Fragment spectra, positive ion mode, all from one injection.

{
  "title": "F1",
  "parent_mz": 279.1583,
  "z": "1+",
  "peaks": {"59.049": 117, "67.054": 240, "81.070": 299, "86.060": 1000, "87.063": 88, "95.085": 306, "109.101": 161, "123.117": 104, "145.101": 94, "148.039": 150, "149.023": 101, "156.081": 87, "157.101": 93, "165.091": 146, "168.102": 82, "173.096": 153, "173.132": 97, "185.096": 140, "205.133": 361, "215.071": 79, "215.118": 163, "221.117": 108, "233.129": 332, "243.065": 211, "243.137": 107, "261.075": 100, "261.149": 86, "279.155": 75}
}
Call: The ion is C16H23O4+. Some main peaks are unassigned, so the spectrum may be mixed. Observed at 3.3 min.

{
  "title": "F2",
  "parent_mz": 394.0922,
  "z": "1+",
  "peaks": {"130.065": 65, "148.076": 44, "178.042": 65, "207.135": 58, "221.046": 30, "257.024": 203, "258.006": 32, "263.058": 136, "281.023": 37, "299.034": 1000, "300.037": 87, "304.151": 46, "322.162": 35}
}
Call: Ion C15H22Cl2N3O5+, likely [M+NH4]+ of C15H18Cl2N2O5; structure open. Observed at 3.3 min.
Assigned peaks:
130.065 C9H8N+
148.076 C9H10NO+
178.042 C10H9ClN+
257.024 C11H11Cl2N2O+
263.058 C13H12ClN2O2+
299.034 C13H13Cl2N2O2+ (loss of C2H9NO3)
Chance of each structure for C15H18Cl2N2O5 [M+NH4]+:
CC(=O)Nc1ccc(C(O)C(COC(C)=O)NC(=O)C(Cl)Cl)cc1 (in silico) (0.20)
other (0.80)

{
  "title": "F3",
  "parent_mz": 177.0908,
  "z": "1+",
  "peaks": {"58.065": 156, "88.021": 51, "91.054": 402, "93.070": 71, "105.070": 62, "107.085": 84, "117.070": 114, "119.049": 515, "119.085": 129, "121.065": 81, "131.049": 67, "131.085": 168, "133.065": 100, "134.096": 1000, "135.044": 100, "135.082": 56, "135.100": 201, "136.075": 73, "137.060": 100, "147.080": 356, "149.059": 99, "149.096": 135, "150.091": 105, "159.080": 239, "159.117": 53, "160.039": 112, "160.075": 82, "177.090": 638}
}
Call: The ion is C11H13O2+. Observed at 3.3 min.
Assigned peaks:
91.054 C7H7+ (loss of C4H6O2)
93.070 C7H9+ (loss of C4H4O2)
105.070 C8H9+ (loss of C3H4O2)
107.085 C8H11+ (loss of C3H2O2)
117.070 C9H9+ (loss of C2H4O2)
119.049 C8H7O+ (loss of C3H6O)
119.085 C9H11+ (loss of C2H2O2)
121.065 C8H9O+ (loss of C3H4O)
131.049 C9H7O+ (loss of C2H6O)
131.085 C10H11+ (loss of CH2O2)
133.065 C9H9O+ (loss of C2H4O)
135.044 C8H7O2+ (loss of C3H6)
137.060 C8H9O2+ (loss of C3H4)
147.080 C10H11O+ (loss of CH2O)
149.059 C9H9O2+ (loss of C2H4)
149.096 C10H13O+ (loss of CO)
159.080 C11H11O+ (loss of H2O)
177.090 C11H13O2+ precursor

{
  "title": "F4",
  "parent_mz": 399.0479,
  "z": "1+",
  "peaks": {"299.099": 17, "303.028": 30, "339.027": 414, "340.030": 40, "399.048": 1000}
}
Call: Ion C15H18Cl2N2NaO5+, likely [M+Na]+ of C15H18Cl2N2O5; structure open. Another ion of the same compound would help confirm this. Observed at 3.3 min.
Assigned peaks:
299.099 C14H16N2NaO4+ (loss of CH2Cl2O)
339.027 C13H14Cl2N2NaO3+ (loss of C2H4O2)
399.048 C15H18Cl2N2NaO5+ precursor

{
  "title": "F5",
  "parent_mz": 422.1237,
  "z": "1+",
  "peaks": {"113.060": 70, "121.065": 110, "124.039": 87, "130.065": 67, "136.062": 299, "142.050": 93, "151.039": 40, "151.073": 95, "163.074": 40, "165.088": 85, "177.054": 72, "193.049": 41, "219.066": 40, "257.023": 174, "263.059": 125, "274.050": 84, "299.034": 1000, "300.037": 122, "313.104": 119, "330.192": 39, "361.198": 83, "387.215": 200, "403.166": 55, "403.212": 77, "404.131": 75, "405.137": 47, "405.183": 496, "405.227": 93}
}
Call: Low-mass fragments fit 142.050 C6H8NO3+, 136.062 C5H6N5+, 130.065 C9H8N+, 124.039 C6H6NO2+, 121.065 C8H9O+, 113.060 C6H9O2+. Commonly read as 136.062 (protonated adenine), though other structures fit. No confident formula. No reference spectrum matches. Observed at 3.3 min.

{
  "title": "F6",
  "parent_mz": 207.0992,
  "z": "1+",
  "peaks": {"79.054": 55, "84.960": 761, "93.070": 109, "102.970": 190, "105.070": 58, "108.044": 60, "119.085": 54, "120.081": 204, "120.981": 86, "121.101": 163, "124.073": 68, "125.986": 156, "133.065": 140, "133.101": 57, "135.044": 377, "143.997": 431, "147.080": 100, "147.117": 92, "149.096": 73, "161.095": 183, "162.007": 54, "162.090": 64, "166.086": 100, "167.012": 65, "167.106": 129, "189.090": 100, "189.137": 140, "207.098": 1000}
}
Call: Losses from the precursor: H2O to 189.090, CH2O2 to 161.095. Low-mass fragments fit 167.106 C10H15O2+, 93.070 C7H9+, 79.054 C6H7+. No confident formula. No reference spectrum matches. Observed at 3.3 min.

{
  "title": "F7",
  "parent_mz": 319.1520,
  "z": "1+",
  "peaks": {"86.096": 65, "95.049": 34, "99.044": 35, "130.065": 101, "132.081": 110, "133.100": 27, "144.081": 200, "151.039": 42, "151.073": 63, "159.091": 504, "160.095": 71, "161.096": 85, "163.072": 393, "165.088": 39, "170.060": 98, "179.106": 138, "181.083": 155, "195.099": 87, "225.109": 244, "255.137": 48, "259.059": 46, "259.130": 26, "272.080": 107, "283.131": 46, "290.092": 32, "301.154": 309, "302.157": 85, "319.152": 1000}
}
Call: Low-mass fragments fit 159.091 C10H11N2+, 144.081 C10H10N+, 133.100 C10H13+, 132.081 C9H10N+, 130.065 C9H8N+, 99.044 C5H7O2+, 95.049 C6H7O+, 86.096 C5H12N+. Commonly read as 159.091 (tryptophan immonium), 130.065 (indole methylene), though other structures fit. No confident formula. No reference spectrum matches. Observed at 3.3 min.

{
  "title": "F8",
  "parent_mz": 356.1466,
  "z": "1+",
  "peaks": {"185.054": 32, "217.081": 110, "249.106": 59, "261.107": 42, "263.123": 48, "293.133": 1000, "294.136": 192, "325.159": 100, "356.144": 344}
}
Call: Best ion formula, uncertain: C18H23NNaO5+. Another ion of the same compound would help confirm this. Some main peaks are unassigned, so the spectrum may be mixed. Observed at 3.3 min.

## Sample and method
Sample origin: Alternaria
Mass spectrometer: Q Exactive
Time: 3 weeks
Extract: ethyl acetate
Material: fungal culture extract
Method: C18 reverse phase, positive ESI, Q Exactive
Dataset: Chemical and Genetic Fungal Diversity
Accession: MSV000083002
